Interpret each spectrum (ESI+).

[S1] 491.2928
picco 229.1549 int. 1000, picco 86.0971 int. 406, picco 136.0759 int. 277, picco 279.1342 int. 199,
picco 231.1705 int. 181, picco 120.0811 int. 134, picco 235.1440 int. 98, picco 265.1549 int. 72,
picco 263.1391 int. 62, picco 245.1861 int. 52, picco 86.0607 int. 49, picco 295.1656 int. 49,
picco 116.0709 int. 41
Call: By mass alone: 136.0759 C8H10NO+, 120.0811 C8H10N+, 86.0971 C5H12N+. Possible markers: 136.0759 (tyrosine immonium), 86.0971 (leucine or isoleucine immonium). Retention time: 0.4 min.

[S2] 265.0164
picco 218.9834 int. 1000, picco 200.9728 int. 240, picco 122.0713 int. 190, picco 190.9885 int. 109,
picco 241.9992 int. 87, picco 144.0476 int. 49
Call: Likely metal adduct ion. Estimated probability 0.66. Retention time: 0.6 min.

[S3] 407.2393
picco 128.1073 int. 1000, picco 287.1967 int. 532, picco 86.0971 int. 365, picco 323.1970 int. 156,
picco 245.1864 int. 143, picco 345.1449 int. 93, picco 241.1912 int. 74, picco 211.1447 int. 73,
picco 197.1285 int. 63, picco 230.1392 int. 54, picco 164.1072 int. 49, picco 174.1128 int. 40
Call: Mass differences fit C6H10O5 to 245.1864. Ranked ion formulas (unconfirmed): C18H35N2O8+ 0.89. Under C18H35N2O8+: fragment formulas: 323.1970 C17H27N2O4+, 287.1967 C14H27N2O4+, 245.1864 C12H25N2O3+, 241.1912 C13H25N2O2+, 230.1392 C11H20NO4+, 211.1447 C11H19N2O2+, 197.1285 C10H17N2O2+, 174.1128 C8H16NO3+, 164.1072 C10H14NO+, 128.1073 C7H14NO+, 86.0971 C5H12N+. Retention time: 0.5 min.

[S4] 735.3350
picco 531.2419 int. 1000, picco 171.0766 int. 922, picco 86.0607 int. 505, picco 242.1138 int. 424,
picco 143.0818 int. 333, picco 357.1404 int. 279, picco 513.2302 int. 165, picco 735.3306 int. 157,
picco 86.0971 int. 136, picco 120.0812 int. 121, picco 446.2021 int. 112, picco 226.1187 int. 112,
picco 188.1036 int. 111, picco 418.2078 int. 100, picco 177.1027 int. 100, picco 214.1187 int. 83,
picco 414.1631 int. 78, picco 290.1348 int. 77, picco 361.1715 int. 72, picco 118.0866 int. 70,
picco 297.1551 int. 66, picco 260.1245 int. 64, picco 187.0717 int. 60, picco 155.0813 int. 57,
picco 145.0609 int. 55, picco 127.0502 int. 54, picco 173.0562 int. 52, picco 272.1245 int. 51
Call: C32H47N8O12+; most likely C32H46N8O12 as [M+H]+. No structure assigned. Estimated probability 0.81. Retention time: 0.4 min.
Assigned peaks: 735.3306: precursor; 513.2302: C21H33N6O9+; 290.1348: C11H20N3O6+; 242.1138: C10H16N3O4+; 226.1187: C10H16N3O3+; 214.1187: C9H16N3O3+; 188.1036: C7H14N3O3+; 187.0717: C7H11N2O4+; 177.1027: C10H13N2O+; 173.0562: C6H9N2O4+; 171.0766: C7H11N2O3+; 155.0813: C7H11N2O2+; 145.0609: C5H9N2O3+; 143.0818: C6H11N2O2+; 127.0502: C5H7N2O2+; 120.0812: C8H10N+; 118.0866: C5H12NO2+; 86.0971: C5H12N+; 86.0607: C4H8NO+
Possible structures for C32H46N8O12 [M+H]+ (probability): CC(NC(=O)CNC(=O)C1CC(O)CN1C(=O)C(Cc1ccccc1)NC(=O)CN)C(=O)NC(CC(=O)O)C(=O)NCC(=O)NC(C(=O)O)C(C)C (in silico), p=0.14; other, p=0.86

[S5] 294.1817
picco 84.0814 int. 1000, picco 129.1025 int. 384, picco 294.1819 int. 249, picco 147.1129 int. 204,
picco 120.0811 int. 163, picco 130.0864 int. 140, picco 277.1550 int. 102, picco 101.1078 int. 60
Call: [M+H]+ of C15H23N3O3; a weak lead is Lysylphenylalanine, NCCCCC(N)C(=O)NC(Cc1ccccc1)C(=O)O or something close to it. Estimated probability 0.59. Retention time: 0.7 min.
Assigned peaks: 294.1819: precursor; 277.1550: C15H21N2O3+; 147.1129: C6H15N2O2+; 130.0864: C6H12NO2+; 129.1025: C6H13N2O+; 120.0811: C8H10N+; 101.1078: C5H13N2+; 84.0814: C5H10N+
Possible structures for C15H23N3O3 [M+H]+ (probability): Lysylphenylalanine, NCCCCC(N)C(=O)NC(Cc1ccccc1)C(=O)O, p=0.59; phenylalanyllysine, NCCCCC(NC(=O)C(N)Cc1ccccc1)C(=O)O, p=0.06; other, p=0.35

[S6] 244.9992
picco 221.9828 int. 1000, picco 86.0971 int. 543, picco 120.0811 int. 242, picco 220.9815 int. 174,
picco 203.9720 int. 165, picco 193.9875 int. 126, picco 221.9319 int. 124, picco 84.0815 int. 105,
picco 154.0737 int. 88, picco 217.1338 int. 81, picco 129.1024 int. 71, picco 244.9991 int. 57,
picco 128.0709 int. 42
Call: No confident match or formula. Retention time: 0.6 min.

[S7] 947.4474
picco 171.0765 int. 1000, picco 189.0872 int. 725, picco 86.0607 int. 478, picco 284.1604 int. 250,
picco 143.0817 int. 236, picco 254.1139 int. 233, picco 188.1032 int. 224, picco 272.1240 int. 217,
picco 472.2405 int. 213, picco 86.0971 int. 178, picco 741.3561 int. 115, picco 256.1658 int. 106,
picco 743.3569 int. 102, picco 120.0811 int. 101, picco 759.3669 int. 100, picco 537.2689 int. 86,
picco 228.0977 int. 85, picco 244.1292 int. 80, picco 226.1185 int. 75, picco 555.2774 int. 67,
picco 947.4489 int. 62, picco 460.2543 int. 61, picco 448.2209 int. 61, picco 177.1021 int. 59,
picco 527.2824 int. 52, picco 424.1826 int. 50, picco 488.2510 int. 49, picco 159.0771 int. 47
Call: [M+H]+ of C42H62N10O15; a weak lead is CC(C)CC(NC(=O)CNC(=O)C1CC(O)CN1C(=O)C(NC(=O)CNC(=O)C1CC(O)CN1C(=O)C(Cc1ccccc1)NC(=O)CN)C(C)O)C(=O)N1CC(O)CC1C(=O)NCC(=O)O or something close to it. Estimated probability 0.52. Retention time: 0.4 min.
Assigned peaks: 947.4489: precursor; 284.1604: C13H22N3O4+; 272.1240: C11H18N3O5+; 256.1658: C12H22N3O3+; 254.1139: C11H16N3O4+; 244.1292: C10H18N3O4+; 228.0977: C9H14N3O4+; 226.1185: C10H16N3O3+; 189.0872: C7H13N2O4+; 188.1032: C7H14N3O3+; 177.1021: C10H13N2O+; 171.0765: C7H11N2O3+; 159.0771: C6H11N2O3+; 143.0817: C6H11N2O2+; 120.0811: C8H10N+; 86.0971: C5H12N+; 86.0607: C4H8NO+
Possible structures for C42H62N10O15 [M+H]+ (probability): CC(C)CC(NC(=O)CNC(=O)C1CC(O)CN1C(=O)C(NC(=O)CNC(=O)C1CC(O)CN1C(=O)C(Cc1ccccc1)NC(=O)CN)C(C)O)C(=O)N1CC(O)CC1C(=O)NCC(=O)O, p=0.34; other, p=0.66

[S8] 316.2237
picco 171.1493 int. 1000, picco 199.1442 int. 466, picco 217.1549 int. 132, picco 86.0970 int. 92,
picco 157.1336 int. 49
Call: [M+H]+ of C15H29N3O4; a weak lead is CC(C)C(N)C(=O)NC(C(=O)NC(C(=O)O)C(C)C)C(C)C or something close to it. Estimated probability 0.51. Retention time: 0.4 min.
Assigned peaks: 217.1549: C10H21N2O3+; 199.1442: C10H19N2O2+; 171.1493: C9H19N2O+; 157.1336: C8H17N2O+; 86.0970: C5H12N+
Possible structures for C15H29N3O4 [M+H]+ (probability): CC(C)C(N)C(=O)NC(C(=O)NC(C(=O)O)C(C)C)C(C)C, p=0.42; other, p=0.58

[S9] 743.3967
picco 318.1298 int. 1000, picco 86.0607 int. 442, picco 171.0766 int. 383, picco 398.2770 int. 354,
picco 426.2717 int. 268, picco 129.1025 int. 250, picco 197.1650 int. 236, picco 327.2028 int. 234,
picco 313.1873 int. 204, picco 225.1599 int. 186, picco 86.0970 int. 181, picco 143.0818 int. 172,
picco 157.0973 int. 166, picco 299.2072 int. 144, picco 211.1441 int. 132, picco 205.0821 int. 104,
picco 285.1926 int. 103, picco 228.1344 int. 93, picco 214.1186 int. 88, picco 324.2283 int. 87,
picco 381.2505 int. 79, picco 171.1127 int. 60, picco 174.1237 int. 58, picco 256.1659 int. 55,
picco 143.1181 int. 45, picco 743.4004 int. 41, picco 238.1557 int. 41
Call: By mass alone: 174.1237 C7H16N3O2+, 171.0766 C7H11N2O3+, 157.0973 C7H13N2O2+, 143.0818 C6H11N2O2+, 129.1025 C6H13N2O+, 86.0970 C5H12N+, 86.0607 C4H8NO+. Possible markers: 86.0970 (leucine or isoleucine immonium). Retention time: 0.4 min.

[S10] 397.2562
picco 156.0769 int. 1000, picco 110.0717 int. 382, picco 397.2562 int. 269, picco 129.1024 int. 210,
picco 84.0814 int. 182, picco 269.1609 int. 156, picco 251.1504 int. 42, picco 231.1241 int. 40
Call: [M+H]+ of C18H32N6O4; a weak lead is CC(C)CC(NC(=O)C(N)CCCCN)C(=O)NC(Cc1cnc[nH]1)C(=O)O or something close to it. Likely class: Polypeptides. Estimated probability 0.52. Retention time: 0.7 min.
Assigned peaks: 397.2562: precursor; 269.1609: C12H21N4O3+; 251.1504: C12H19N4O2+; 156.0769: C6H10N3O2+; 129.1024: C6H13N2O+; 110.0717: C5H8N3+; 84.0814: C5H10N+
Possible structures for C18H32N6O4 [M+H]+ (probability): CC(C)CC(NC(=O)C(N)CCCCN)C(=O)NC(Cc1cnc[nH]1)C(=O)O, p=0.14; CCC(C)C(NC(=O)C(N)CCCCN)C(=O)NC(Cc1cnc[nH]1)C(=O)O, p=0.12; other, p=0.74

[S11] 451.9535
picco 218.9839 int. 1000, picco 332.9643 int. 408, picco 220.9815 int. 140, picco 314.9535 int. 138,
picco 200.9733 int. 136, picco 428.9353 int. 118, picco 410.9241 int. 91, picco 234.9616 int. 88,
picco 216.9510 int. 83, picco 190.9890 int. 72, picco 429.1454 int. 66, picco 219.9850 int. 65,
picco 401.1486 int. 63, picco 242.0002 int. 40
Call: Likely inorganic or metal-containing ion. Estimated probability 0.80. Retention time: 0.6 min.

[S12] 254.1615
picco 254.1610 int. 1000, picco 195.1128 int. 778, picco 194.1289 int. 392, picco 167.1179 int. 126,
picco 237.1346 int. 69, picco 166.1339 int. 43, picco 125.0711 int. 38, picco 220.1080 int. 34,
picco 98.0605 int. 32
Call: [M+H]+ of C11H19N5O2; a weak lead is Verpacamide A, NC(N)=NCCCC1NC(=O)C2CCCN2C1=O or something close to it. Estimated probability 0.60. Retention time: 0.7 min.
Assigned peaks: 254.1610: precursor; 237.1346: C11H17N4O2+; 195.1128: C10H15N2O2+; 194.1289: C10H16N3O+; 167.1179: C9H15N2O+; 166.1339: C9H16N3+; 125.0711: C6H9N2O+; 98.0605: C5H8NO+
Possible structures for C11H19N5O2 [M+H]+ (probability): Verpacamide A, NC(N)=NCCCC1NC(=O)C2CCCN2C1=O, p=0.60; other, p=0.40

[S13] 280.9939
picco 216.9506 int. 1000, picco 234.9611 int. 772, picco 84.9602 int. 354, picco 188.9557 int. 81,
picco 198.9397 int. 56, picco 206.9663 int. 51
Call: Likely inorganic or metal-containing ion. Estimated probability 0.80. Retention time: 0.6 min.

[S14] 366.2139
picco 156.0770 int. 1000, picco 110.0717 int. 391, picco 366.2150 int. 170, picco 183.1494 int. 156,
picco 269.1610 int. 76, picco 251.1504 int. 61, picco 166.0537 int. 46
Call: [M+H]+ of C17H27N5O4; a weak lead is CC(C)CC(NC(=O)C1CCCN1)C(=O)NC(Cc1cnc[nH]1)C(=O)O or something close to it. Estimated probability 0.51. Retention time: 0.7 min.
Assigned peaks: 366.2150: precursor; 269.1610: C12H21N4O3+; 251.1504: C12H19N4O2+; 183.1494: C10H19N2O+; 156.0770: C6H10N3O2+; 110.0717: C5H8N3+
Possible structures for C17H27N5O4 [M+H]+ (probability): CC(C)CC(NC(=O)C1CCCN1)C(=O)NC(Cc1cnc[nH]1)C(=O)O, p=0.24; CCC(C)C(NC(=O)C1CCCN1)C(=O)NC(Cc1cnc[nH]1)C(=O)O, p=0.08; other, p=0.68

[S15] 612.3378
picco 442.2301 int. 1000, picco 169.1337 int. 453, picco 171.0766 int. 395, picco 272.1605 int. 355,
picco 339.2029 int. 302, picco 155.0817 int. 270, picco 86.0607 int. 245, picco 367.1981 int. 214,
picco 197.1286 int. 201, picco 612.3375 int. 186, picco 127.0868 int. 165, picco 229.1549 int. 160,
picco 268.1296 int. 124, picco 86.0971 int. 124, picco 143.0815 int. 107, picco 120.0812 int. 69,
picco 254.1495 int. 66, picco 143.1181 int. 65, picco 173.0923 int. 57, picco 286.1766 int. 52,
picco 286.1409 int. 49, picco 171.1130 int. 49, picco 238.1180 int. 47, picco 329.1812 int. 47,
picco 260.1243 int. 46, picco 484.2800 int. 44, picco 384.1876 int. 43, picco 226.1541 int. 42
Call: By mass alone: 173.0923 C7H13N2O3+, 171.0766 C7H11N2O3+, 169.1337 C9H17N2O+, 155.0817 C7H11N2O2+, 143.1181 C7H15N2O+, 143.0815 C6H11N2O2+, 127.0868 C6H11N2O+, 120.0812 C8H10N+, 86.0971 C5H12N+, 86.0607 C4H8NO+. Retention time: 0.4 min.

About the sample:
Instrument: Q Exactive
Method: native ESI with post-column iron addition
Run type: medium control
Extract: PPL SPE, not acidified
Medium: iron-free medium
Title: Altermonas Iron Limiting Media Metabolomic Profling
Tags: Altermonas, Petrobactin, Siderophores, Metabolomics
